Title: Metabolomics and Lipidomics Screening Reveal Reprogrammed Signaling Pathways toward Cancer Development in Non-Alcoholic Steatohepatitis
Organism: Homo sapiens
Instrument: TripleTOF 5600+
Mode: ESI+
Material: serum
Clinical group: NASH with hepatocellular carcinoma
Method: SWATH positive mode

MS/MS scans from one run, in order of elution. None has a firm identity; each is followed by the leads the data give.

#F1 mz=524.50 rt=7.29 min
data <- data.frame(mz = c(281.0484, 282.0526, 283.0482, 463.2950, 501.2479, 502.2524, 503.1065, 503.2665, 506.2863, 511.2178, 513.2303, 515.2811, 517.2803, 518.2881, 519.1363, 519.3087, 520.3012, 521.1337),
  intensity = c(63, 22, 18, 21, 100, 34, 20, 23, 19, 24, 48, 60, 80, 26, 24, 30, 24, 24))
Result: Likely siloxane background ion. A better scan would help confirm this.

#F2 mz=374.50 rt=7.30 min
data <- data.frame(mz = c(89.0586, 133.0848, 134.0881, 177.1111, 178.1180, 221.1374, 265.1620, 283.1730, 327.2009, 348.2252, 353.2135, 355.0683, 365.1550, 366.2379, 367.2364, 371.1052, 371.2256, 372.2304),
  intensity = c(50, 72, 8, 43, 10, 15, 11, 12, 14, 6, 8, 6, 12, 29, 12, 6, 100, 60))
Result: Likely siloxane background ion. A better scan would help confirm this.

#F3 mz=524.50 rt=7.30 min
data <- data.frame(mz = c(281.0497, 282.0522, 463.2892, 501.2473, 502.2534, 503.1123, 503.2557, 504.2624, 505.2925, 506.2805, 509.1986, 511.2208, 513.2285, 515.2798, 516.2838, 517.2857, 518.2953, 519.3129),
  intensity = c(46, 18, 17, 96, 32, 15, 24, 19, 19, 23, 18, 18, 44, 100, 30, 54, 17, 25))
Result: Likely siloxane background ion. A better scan would help confirm this.

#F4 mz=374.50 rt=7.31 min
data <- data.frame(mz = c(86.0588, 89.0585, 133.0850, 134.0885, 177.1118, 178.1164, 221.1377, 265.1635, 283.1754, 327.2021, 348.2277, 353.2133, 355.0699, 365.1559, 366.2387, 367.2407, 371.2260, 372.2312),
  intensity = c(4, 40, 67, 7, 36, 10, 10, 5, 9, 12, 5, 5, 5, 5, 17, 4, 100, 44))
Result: Likely siloxane background ion. A better scan would help confirm this.

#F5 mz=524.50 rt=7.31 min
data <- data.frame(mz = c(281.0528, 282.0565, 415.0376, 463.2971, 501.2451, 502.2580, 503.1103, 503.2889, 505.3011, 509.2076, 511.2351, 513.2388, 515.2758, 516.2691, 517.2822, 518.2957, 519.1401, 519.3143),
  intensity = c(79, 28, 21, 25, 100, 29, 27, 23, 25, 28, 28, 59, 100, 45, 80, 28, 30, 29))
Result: Likely siloxane background ion. A better scan would help confirm this.

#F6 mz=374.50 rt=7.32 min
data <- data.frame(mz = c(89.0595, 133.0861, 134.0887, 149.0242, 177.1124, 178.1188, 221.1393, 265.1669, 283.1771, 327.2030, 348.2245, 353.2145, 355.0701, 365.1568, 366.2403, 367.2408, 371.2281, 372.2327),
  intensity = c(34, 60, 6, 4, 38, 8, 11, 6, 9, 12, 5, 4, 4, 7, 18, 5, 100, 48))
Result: Likely siloxane background ion. A better scan would help confirm this.

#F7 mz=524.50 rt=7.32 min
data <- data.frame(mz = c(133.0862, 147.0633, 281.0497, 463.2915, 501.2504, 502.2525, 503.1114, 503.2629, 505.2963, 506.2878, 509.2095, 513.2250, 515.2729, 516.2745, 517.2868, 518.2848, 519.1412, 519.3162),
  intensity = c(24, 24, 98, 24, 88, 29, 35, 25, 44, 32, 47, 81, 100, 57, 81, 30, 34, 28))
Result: Likely siloxane background ion. A better scan would help confirm this.

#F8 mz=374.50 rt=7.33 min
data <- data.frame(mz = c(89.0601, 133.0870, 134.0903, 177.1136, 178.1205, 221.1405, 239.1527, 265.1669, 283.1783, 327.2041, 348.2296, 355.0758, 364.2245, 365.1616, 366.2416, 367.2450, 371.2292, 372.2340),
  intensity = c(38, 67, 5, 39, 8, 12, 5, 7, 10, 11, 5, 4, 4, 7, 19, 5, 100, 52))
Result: Likely siloxane background ion. A better scan would help confirm this.

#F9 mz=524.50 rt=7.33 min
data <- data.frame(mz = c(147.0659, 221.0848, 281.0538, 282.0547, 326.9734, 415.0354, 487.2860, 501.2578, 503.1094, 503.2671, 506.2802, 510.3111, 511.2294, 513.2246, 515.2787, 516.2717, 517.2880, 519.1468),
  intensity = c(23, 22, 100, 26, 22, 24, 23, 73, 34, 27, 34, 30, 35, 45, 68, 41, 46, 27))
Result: Likely siloxane background ion. A better scan would help confirm this.

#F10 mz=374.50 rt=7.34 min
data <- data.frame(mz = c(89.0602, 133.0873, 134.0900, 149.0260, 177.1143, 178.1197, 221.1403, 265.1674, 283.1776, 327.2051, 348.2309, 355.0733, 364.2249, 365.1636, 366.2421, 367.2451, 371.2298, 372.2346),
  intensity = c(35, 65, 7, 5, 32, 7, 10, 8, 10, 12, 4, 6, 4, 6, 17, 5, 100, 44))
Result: Likely siloxane background ion. A better scan would help confirm this.

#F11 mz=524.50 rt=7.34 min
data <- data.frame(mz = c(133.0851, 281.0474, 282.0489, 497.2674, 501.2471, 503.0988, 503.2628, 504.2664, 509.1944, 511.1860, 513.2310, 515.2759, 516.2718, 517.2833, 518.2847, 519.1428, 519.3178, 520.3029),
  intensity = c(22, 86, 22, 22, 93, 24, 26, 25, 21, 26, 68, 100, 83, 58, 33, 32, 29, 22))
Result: Likely siloxane background ion. A better scan would help confirm this.

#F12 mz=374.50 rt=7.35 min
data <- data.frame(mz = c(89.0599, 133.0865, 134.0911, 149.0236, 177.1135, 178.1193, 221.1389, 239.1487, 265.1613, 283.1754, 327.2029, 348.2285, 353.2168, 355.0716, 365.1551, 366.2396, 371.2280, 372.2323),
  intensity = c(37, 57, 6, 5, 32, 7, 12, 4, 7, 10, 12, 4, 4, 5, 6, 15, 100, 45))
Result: Likely siloxane background ion. A better scan would help confirm this.

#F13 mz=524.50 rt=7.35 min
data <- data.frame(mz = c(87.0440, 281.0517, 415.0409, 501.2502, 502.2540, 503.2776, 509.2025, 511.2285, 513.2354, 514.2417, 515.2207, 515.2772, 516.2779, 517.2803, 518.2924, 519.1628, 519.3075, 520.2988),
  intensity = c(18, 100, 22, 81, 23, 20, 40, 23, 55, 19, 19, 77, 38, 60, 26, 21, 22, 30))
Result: Likely siloxane background ion. A better scan would help confirm this.

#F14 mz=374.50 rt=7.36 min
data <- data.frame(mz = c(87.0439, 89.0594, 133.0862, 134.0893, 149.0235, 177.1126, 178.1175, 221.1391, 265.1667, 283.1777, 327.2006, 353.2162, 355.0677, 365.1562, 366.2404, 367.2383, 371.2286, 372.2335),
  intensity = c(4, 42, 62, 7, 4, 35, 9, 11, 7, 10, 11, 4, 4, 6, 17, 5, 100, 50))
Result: Likely siloxane background ion. A better scan would help confirm this.

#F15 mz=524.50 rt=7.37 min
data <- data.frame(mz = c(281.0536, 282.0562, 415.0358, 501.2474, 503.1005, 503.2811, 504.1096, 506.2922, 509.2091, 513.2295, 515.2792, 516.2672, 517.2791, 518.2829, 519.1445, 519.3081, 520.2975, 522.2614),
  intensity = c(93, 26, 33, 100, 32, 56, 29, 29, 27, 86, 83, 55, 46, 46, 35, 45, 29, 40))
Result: Likely siloxane background ion. A better scan would help confirm this.
